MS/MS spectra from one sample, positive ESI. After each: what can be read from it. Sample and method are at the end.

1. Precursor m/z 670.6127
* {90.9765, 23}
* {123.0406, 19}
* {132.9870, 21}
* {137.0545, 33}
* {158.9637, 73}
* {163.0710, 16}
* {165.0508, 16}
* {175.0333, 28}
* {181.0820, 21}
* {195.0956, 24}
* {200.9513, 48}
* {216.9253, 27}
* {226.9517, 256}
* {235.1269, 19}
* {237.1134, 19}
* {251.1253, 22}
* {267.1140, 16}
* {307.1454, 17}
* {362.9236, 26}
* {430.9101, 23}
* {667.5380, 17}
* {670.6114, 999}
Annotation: Composition C42H81NNaO3+; not identified further. Another ion of the same compound would help confirm this. It comes off at 696 s.

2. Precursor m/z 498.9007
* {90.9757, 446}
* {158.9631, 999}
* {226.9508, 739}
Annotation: Reads as salt cluster ion (C7H3O10F6Na6+). Estimated probability 0.96. It comes off at 698 s.

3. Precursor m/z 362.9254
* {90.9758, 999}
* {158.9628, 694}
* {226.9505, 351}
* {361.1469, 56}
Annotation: Likely inorganic or metal-containing ion. Estimated probability 0.80. It comes off at 699 s.

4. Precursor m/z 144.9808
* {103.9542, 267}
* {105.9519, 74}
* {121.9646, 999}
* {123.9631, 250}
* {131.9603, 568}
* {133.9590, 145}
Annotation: Likely inorganic or metal-containing ion. Estimated probability 0.80. It comes off at 708 s.

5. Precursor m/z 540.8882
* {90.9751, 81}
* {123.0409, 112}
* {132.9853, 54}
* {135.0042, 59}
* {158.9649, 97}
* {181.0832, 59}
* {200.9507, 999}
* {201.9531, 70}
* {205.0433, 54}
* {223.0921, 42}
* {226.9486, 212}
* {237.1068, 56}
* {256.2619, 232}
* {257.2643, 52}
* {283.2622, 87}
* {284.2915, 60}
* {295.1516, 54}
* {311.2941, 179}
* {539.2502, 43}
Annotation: Likely inorganic or metal-containing ion. This scan alone may not settle the call. Estimated probability 0.64. It comes off at 710 s.

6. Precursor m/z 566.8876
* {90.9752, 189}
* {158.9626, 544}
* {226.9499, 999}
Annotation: Likely inorganic or metal-containing ion. Estimated probability 0.80. It comes off at 712 s.

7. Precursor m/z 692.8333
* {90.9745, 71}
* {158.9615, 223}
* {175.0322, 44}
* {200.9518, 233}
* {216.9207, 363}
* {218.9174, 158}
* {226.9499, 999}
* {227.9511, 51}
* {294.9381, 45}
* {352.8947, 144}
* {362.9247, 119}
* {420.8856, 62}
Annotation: Likely inorganic or metal-containing ion. Estimated probability 0.80. It comes off at 712 s.

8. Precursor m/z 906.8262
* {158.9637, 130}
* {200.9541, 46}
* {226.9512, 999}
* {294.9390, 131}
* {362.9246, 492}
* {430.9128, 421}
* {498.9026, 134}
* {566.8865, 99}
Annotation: Reads as salt cluster ion (C13H13O26Na14+). Estimated probability 0.90. It comes off at 715 s.

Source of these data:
Mass spectrometer: maXis
Run type: blank
Method: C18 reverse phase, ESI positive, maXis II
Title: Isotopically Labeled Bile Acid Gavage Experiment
Tags: bile acids, stable isotope labeling
